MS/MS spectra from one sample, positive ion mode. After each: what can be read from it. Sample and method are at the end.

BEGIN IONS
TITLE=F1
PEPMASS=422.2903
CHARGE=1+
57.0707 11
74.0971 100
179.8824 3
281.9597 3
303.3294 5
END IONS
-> Tentative composition C24H40NO5+. A better scan would help confirm this. tR 507 s.
Fragment ions: 74.0971 C4H12N+; 57.0707 C4H9+

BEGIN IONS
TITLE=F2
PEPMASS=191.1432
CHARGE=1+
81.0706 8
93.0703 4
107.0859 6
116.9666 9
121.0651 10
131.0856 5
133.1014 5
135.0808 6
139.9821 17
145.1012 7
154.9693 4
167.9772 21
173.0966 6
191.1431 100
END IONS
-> Composition C13H19O+; not identified further. tR 508 s.

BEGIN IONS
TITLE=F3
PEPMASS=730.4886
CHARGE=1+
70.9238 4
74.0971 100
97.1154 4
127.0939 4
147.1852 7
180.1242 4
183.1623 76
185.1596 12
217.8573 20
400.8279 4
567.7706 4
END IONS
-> By mass alone: 74.0971 C4H12N+. Ranked ion formulas (unconfirmed): C42H68NO9+ 0.35. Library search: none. tR 509 s.

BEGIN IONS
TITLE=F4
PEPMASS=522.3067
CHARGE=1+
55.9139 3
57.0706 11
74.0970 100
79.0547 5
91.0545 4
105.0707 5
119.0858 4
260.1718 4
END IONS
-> Tentative composition C28H44NO8+. tR 510 s.
Fragment ions: 119.0858 C9H11+; 105.0707 C8H9+; 79.0547 C6H7+; 74.0970 C4H12N+; 57.0706 C4H9+

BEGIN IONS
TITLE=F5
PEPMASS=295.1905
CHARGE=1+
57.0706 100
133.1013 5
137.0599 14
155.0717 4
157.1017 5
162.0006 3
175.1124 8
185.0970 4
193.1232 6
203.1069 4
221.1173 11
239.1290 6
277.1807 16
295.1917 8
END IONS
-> [M+H]+ of C17H26O4; a weak lead is CC(C)(C)C1=CC(O)(CCC(=O)O)C=C(C(C)(C)C)C1=O or something close to it. tR 512 s.
Structure candidates for C17H26O4 [M+H]+, most likely first: CC(C)(C)C1=CC(O)(CCC(=O)O)C=C(C(C)(C)C)C1=O: 25%; none of these: 75%
Fragment ions: 295.1917 C17H27O4+ (precursor); 277.1807 C17H25O3+ (loss of H2O); 239.1290 C13H19O4+ (loss of C4H8); 221.1173 C13H17O3+ (loss of C4H10O); 193.1232 C12H17O2+ (loss of C5H10O2); 175.1124 C12H15O+ (loss of C5H12O3); 157.1017 C12H13+ (loss of C5H14O4); 137.0599 C8H9O2+ (loss of C9H18O2); 133.1013 C10H13+ (loss of C7H14O4); 57.0706 C4H9+

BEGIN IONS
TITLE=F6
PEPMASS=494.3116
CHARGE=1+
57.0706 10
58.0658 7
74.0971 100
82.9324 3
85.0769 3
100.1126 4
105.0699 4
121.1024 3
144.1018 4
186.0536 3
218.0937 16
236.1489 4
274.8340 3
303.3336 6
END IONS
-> Tentative composition C27H44NO7+. Another ion of the same compound would help confirm this. tR 514 s.
Fragment ions: 218.0937 C13H14O3+•; 144.1018 C7H14NO2+; 100.1126 C6H14N+; 74.0971 C4H12N+; 58.0658 C3H8N+; 57.0706 C4H9+

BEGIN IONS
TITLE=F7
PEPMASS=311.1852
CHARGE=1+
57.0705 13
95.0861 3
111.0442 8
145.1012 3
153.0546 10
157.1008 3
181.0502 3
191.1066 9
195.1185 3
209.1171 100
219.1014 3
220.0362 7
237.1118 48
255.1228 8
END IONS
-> C17H27O5+; most likely C17H26O5 as [M+H]+. No structure assigned. tR 514 s.
Fragment ions: 255.1228 C13H19O5+ (loss of C4H8); 209.1171 C12H17O3+ (loss of C5H10O2); 191.1066 C12H15O2+ (loss of C5H12O3); 153.0546 C8H9O3+ (loss of C9H18O2); 111.0442 C6H7O2+; 57.0705 C4H9+

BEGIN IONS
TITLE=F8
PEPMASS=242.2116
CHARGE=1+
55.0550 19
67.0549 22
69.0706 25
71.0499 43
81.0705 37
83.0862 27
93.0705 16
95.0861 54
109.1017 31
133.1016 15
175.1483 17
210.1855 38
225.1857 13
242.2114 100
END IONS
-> C14H28NO2+; most likely C14H27NO2 as [M+H]+. No structure assigned. tR 523 s.
Structure candidates for C14H27NO2 [M+H]+, most likely first: methyl (Z)-13-aminotridec-8-enoate, COC(=O)CCCCCCC=CCCCCN: 41%; none of these: 59%
Fragment ions: 242.2114 C14H28NO2+ (precursor); 225.1857 C14H25O2+ (loss of NH3); 210.1855 C13H24NO+ (loss of CH4O); 175.1483 C13H19+ (loss of CH9NO2); 133.1016 C10H13+ (loss of C4H15NO2); 109.1017 C8H13+ (loss of C6H15NO2); 95.0861 C7H11+ (loss of C7H17NO2); 93.0705 C7H9+ (loss of C7H19NO2); 83.0862 C6H11+ (loss of C8H17NO2); 81.0705 C6H9+ (loss of C8H19NO2); 71.0499 C4H7O+ (loss of C10H21NO); 69.0706 C5H9+ (loss of C9H19NO2); 67.0549 C5H7+ (loss of C9H21NO2); 55.0550 C4H7+ (loss of C10H21NO2)

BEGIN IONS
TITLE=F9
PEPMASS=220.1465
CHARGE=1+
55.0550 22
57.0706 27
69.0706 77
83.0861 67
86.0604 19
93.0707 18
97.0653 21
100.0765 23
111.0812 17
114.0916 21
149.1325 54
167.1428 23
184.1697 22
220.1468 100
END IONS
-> [M+H]+ of C11H22ClNO; a weak lead is 11-chloroundecanamide, NC(=O)CCCCCCCCCCCl or something close to it. A better scan would help confirm this. tR 525 s.
Structure candidates for C11H22ClNO [M+H]+, most likely first: 11-chloroundecanamide, NC(=O)CCCCCCCCCCCl: 51%; none of these: 49%
Fragment ions: 220.1468 C11H23ClNO+ (precursor); 184.1697 C11H22NO+ (loss of HCl); 114.0916 C6H12NO+ (loss of C5H11Cl); 111.0812 C7H11O+ (loss of C4H12ClN); 100.0765 C5H10NO+ (loss of C6H13Cl); 97.0653 C6H9O+ (loss of C5H14ClN); 93.0707 C7H9+ (loss of C4H14ClNO); 86.0604 C4H8NO+ (loss of C7H15Cl); 83.0861 C6H11+ (loss of C5H12ClNO); 69.0706 C5H9+ (loss of C6H14ClNO); 57.0706 C4H9+ (loss of C7H14ClNO); 55.0550 C4H7+ (loss of C7H16ClNO)

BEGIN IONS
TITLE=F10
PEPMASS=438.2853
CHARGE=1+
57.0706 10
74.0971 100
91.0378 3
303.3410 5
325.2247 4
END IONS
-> Tentative composition C24H40NO6+. A better scan would help confirm this. tR 526 s.
Fragment ions: 74.0971 C4H12N+; 57.0706 C4H9+

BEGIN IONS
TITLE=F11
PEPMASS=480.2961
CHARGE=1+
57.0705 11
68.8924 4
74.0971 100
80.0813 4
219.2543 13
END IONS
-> Ranked ion formulas (unconfirmed): C26H42NO7+ 0.56. Assuming C26H42NO7+: assigned ions: 74.0971 C4H12N+, 57.0705 C4H9+. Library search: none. tR 527 s.

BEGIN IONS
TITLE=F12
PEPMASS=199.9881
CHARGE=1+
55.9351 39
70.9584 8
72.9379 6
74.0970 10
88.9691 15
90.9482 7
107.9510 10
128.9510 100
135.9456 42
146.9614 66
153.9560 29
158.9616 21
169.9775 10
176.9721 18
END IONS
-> Reads as inorganic or metal-containing ion. tR 528 s.

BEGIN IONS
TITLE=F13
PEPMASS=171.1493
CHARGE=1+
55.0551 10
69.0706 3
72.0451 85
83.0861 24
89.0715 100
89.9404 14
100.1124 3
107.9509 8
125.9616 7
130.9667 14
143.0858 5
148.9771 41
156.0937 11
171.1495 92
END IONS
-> C9H19N2O+; most likely C9H18N2O as [M+H]+. No structure assigned. tR 528 s.
Structure candidates for C9H18N2O [M+H]+, most likely first: 3-Cyclohexyl-1,1-dimethylurea, CN(C)C(=O)NC1CCCCC1: 50%; none of these: 50%
Fragment ions: 171.1495 C9H19N2O+ (precursor); 89.0715 C3H9N2O+ (loss of C6H10); 83.0861 C6H11+ (loss of C3H8N2O); 72.0451 C3H6NO+ (loss of C6H13N); 55.0551 C4H7+ (loss of C5H12N2O)

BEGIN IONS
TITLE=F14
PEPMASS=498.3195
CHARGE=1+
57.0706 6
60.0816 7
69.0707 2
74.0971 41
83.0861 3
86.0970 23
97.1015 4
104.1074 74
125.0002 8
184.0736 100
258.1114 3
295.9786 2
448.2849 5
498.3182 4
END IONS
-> C23H49NO8P+; most likely C23H48NO8P as [M+H]+. No structure assigned. Likely class: Glycerophospholipids. tR 529 s.
Fragment ions: 498.3182 C23H49NO8P+ (precursor); 448.2849 C22H43NO6P+ (loss of CH6O2); 184.0736 C5H15NO4P+; 125.0002 C2H6O4P+; 104.1074 C5H14NO+; 86.0970 C5H12N+; 74.0971 C4H12N+; 60.0816 C3H10N+; 57.0706 C4H9+

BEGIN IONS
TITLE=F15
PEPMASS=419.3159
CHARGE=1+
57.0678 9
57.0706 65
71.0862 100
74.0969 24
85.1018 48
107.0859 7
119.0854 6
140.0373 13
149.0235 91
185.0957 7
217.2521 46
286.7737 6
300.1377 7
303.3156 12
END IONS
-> C26H43O4+; most likely C26H42O4 as [M+H]+. No structure assigned. A better scan would help confirm this. tR 530 s.
Structure candidates for C26H42O4 [M+H]+, most likely first: Diisononyl phthalate, CC(C)CCCCCCOC(=O)c1ccccc1C(=O)OCCCCCCC(C)C: 30%; Bis(3,5,5-trimethylhexyl) phthalate, CC(CCOC(=O)c1ccccc1C(=O)OCCC(C)CC(C)(C)C)CC(C)(C)C: 5%; CC(C)CCCCCCCOC(=O)c1ccccc1C(=O)OCCCCCC(C)C: 3%; none of these: 62%
Fragment ions: 149.0235 C8H5O3+; 119.0854 C9H11+; 107.0859 C8H11+; 85.1018 C6H13+; 71.0862 C5H11+; 57.0706 C4H9+

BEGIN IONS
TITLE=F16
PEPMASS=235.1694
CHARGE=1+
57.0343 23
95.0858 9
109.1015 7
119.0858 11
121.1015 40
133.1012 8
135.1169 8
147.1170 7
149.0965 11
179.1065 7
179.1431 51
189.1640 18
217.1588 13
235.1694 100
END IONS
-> C15H23O2+; most likely C15H22O2 as [M+H]+. No structure assigned. tR 531 s.
Fragment ions: 235.1694 C15H23O2+ (precursor); 217.1588 C15H21O+ (loss of H2O); 189.1640 C14H21+ (loss of CH2O2); 179.1431 C12H19O+ (loss of C3H4O); 179.1065 C11H15O2+ (loss of C4H8); 149.0965 C10H13O+ (loss of C5H10O); 147.1170 C11H15+ (loss of C4H8O2); 135.1169 C10H15+ (loss of C5H8O2); 133.1012 C10H13+ (loss of C5H10O2); 121.1015 C9H13+ (loss of C6H10O2); 119.0858 C9H11+ (loss of C6H12O2); 109.1015 C8H13+ (loss of C7H10O2); 95.0858 C7H11+ (loss of C8H12O2); 57.0343 C3H5O+ (loss of C12H18O)

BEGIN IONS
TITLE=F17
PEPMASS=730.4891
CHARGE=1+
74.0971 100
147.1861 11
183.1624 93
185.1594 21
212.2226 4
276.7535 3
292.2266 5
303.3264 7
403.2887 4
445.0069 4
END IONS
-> By mass alone: 74.0971 C4H12N+. Ranked ion formulas (unconfirmed): C42H68NO9+ 0.26. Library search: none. tR 532 s.

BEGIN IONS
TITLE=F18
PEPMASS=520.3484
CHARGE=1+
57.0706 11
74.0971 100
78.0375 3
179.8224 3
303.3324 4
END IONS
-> Tentative composition C26H50NO9+. A better scan would help confirm this. tR 532 s.
Fragment ions: 57.0706 C4H9+

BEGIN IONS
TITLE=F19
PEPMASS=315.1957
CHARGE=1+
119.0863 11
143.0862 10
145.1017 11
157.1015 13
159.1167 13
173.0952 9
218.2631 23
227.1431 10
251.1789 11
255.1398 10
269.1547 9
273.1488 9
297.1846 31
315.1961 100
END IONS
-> Composition C20H27O3+; not identified further. tR 532 s.
Fragment ions: 315.1961 C20H27O3+ (precursor); 273.1488 C17H21O3+ (loss of C3H6); 269.1547 C18H21O2+ (loss of C2H6O); 255.1398 C17H19O2+ (loss of C3H8O); 227.1431 C16H19O+ (loss of C4H8O2); 159.1167 C12H15+ (loss of C8H12O3); 157.1015 C12H13+ (loss of C8H14O3); 145.1017 C11H13+ (loss of C9H14O3); 143.0862 C11H11+ (loss of C9H16O3); 119.0863 C9H11+ (loss of C11H16O3)

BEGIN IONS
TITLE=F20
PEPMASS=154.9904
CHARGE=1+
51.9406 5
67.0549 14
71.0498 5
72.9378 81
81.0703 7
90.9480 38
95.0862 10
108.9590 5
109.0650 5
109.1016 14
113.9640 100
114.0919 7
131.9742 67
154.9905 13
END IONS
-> Reads as inorganic or metal-containing ion. tR 536 s.

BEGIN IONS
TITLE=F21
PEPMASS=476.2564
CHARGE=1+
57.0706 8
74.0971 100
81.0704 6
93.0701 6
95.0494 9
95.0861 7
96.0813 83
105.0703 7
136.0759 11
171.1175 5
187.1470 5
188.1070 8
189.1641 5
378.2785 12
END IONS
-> By mass alone: 171.1175 C13H15+, 136.0759 C8H10NO+, 105.0703 C8H9+, 96.0813 C6H10N+, 95.0861 C7H11+, 95.0494 C6H7O+, 93.0701 C7H9+, 81.0704 C6H9+, 74.0971 C4H12N+. Ranked ion formulas (unconfirmed): C26H39NO5P+ 0.26. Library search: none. tR 538 s.

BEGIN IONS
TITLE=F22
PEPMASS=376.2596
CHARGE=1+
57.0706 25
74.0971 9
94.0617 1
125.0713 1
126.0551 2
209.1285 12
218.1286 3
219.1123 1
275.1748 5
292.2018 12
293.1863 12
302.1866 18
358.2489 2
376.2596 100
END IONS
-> Likely CC(C)(C)C(=O)Nc1cc(NC(=O)C(C)(C)C)cc(NC(=O)C(C)(C)C)c1 (C21H33N3O3, [M+H]+). Likely class: Benzene and substituted derivatives. tR 538 s.
Structure candidates for C21H33N3O3 [M+H]+, most likely first: CC(C)(C)C(=O)Nc1cc(NC(=O)C(C)(C)C)cc(NC(=O)C(C)(C)C)c1: 74%; none of these: 26%
Fragment ions: 376.2596 C21H34N3O3+ (precursor); 302.1866 C17H24N3O2+ (loss of C4H10O); 293.1863 C16H25N2O3+ (loss of C5H9N); 209.1285 C11H17N2O2+ (loss of C10H17NO); 126.0551 C6H8NO2+; 125.0713 C6H9N2O+; 74.0971 C4H12N+; 57.0706 C4H9+ from *C(C)(C)C

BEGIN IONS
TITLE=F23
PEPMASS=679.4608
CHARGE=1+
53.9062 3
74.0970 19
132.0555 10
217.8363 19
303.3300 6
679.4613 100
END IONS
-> Composition C33H68NaO12+; not identified further. Another ion of the same compound would help confirm this. tR 539 s.

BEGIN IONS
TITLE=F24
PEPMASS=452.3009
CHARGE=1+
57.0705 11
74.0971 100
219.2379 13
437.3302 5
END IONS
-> Tentative composition C25H42NO6+. tR 539 s.
Fragment ions: 74.0971 C4H12N+; 57.0705 C4H9+

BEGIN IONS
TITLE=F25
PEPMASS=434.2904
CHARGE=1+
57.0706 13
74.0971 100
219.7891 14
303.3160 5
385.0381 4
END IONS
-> Tentative composition C25H40NO5+. A better scan would help confirm this. tR 541 s.
Fragment ions: 74.0971 C4H12N+; 57.0706 C4H9+

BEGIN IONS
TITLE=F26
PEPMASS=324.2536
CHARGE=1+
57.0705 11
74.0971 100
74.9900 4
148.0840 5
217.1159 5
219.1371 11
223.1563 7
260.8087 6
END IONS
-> Ranked ion formulas (unconfirmed): C19H34NO3+ 0.72. If right, neutral C19H33NO3, [M+H]+. Assuming C19H34NO3+: peaks explained: 74.0971 C4H12N+, 57.0705 C4H9+. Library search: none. tR 543 s.

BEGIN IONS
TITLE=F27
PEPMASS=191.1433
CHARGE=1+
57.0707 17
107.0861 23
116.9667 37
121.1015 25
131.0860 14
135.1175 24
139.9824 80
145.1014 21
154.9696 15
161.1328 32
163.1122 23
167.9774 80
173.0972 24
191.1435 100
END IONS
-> Composition C13H19O+; not identified further. tR 543 s.
Fragment ions: 191.1435 C13H19O+ (precursor); 163.1122 C11H15O+ (loss of C2H4); 161.1328 C12H17+ (loss of CH2O); 145.1014 C11H13+ (loss of C2H6O); 135.1175 C10H15+ (loss of C3H4O); 131.0860 C10H11+ (loss of C3H8O); 121.1015 C9H13+ (loss of C4H6O); 107.0861 C8H11+ (loss of C5H8O); 57.0707 C4H9+ (loss of C9H10O)

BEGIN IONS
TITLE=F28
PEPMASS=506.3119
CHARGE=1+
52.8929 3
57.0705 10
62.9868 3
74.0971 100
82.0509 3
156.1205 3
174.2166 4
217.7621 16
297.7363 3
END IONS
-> By mass alone: 74.0971 C4H12N+, 57.0705 C4H9+. Ranked ion formulas (unconfirmed): C28H44NO7+ 0.42. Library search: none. tR 543 s.

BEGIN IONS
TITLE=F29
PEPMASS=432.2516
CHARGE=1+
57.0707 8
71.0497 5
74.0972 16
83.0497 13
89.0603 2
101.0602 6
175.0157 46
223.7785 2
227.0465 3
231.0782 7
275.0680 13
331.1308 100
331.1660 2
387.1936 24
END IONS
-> By mass alone: 101.0602 C5H9O2+, 83.0497 C5H7O+, 74.0972 C4H12N+, 71.0497 C4H7O+. No formula scored well. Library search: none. tR 544 s.

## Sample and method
Source given for the study: environmental samples
Mass spectrometer: Q Exactive HF
Preparation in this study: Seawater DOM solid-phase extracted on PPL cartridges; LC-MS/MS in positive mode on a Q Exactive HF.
Method: LC-MS/MS positive mode, Q Exactive HF
Setting: ocean cast 43
Material: seawater dissolved organic matter
Extract: PPL solid-phase extraction
Data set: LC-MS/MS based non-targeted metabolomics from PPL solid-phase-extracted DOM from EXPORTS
